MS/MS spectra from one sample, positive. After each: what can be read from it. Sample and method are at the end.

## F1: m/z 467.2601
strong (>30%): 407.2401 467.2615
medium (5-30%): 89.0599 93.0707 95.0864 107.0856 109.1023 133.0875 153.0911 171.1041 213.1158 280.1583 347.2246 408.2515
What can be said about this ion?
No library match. No confident formula. Losses from the precursor: C2H4O2 to 407.2401. It comes off at 5.4 min.

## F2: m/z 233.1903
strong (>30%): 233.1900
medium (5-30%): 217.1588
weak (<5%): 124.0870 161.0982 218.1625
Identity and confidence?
C16H25O+; most likely C16H24O as [M+H]+. No structure assigned. Estimated probability 0.81. It comes off at 5.4 min.
Fragment ions: m/z 233.1900 C16H25O+ precursor | m/z 217.1588 C15H21O+
Ranked candidates for C16H24O [M+H]+: 1-(3,5-ditert-butylphenyl)ethanone, CC(=O)c1cc(C(C)(C)C)cc(C(C)(C)C)c1 11% | p-Octylacetophenone, CCCCCCCCc1ccc(C(C)=O)cc1 4% | something else 85%

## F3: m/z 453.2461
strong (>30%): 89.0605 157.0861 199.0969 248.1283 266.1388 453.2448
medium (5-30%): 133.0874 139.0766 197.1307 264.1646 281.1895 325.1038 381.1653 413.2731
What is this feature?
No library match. No confident formula. It comes off at 5.4 min.

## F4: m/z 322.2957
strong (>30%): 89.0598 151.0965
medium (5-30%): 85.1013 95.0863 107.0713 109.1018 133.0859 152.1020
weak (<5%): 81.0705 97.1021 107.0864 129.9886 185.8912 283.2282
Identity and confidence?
[M+NH4]+ of C17H36O4; a weak lead is 2-[2-(2-undecoxyethoxy)ethoxy]ethanol, CCCCCCCCCCCOCCOCCOCCO or something close to it. Class: Organooxygen compounds. Estimated probability 0.66. It comes off at 5.4 min.
Fragment ions: m/z 151.0965 C6H15O4+ | m/z 109.1018 C8H13+ | m/z 107.0864 C8H11+ | m/z 107.0713 C4H11O3+ | m/z 97.1021 C7H13+ | m/z 95.0863 C7H11+ | m/z 85.1013 C6H13+ | m/z 81.0705 C6H9+
Ranked candidates for C17H36O4 [M+NH4]+: 2-[2-(2-undecoxyethoxy)ethoxy]ethanol, CCCCCCCCCCCOCCOCCOCCO 66% | 2-[2-[2-(9-methyldecoxy)ethoxy]ethoxy]ethanol, CC(C)CCCCCCCCOCCOCCOCCO 7% | something else 27%

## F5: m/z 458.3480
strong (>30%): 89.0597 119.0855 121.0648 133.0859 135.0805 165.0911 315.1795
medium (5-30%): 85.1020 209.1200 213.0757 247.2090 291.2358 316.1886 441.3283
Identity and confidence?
C25H48NO6+; most likely C25H44O6 as [M+NH4]+. No structure assigned. Estimated probability 0.78. It comes off at 5.4 min.
Fragment ions: m/z 315.1795 C16H27O6+ | m/z 213.0757 C10H13O5+ | m/z 209.1200 C15H15N+• | m/z 165.0911 C10H13O2+ | m/z 135.0805 C9H11O+ | m/z 121.0648 C8H9O+ | m/z 119.0855 C9H11+ | m/z 85.1020 C6H13+
Ranked candidates for C25H44O6 [M+NH4]+: CCCCCCCCCc1ccc(OCCOCCOCCOCCOCCO)cc1 43% | CCCCCCC(C)(C)c1ccc(OCCOCCOCCOCCOCCO)cc1 5% | something else 52%

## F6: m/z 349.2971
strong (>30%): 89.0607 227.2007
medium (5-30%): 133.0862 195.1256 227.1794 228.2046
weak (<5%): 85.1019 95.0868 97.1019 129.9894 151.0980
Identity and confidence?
Best ion formula, uncertain: C19H41O5+. Some main peaks are unassigned, so the spectrum may be mixed. It comes off at 5.4 min.

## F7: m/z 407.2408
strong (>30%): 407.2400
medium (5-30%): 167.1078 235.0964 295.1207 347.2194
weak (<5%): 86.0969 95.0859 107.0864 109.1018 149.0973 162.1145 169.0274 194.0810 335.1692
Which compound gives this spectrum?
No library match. No confident formula. Losses from the precursor: C2H4O2 to 347.2194. It comes off at 5.4 min.

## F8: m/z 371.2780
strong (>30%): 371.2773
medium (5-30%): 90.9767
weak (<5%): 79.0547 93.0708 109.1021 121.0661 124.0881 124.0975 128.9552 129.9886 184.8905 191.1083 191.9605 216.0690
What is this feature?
Best ion formula, uncertain: C19H40NaO5+. Another ion of the same compound would help confirm this. It comes off at 5.4 min.

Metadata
Organism: Zea mays
Mass spectrometer: Q-Exactive
Preparation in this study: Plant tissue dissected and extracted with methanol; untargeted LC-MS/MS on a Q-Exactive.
Extract: methanol
Material: corn plant tissue
Treatment: untreated control
Dataset: Corn-Bacillus Interaction V
Tags: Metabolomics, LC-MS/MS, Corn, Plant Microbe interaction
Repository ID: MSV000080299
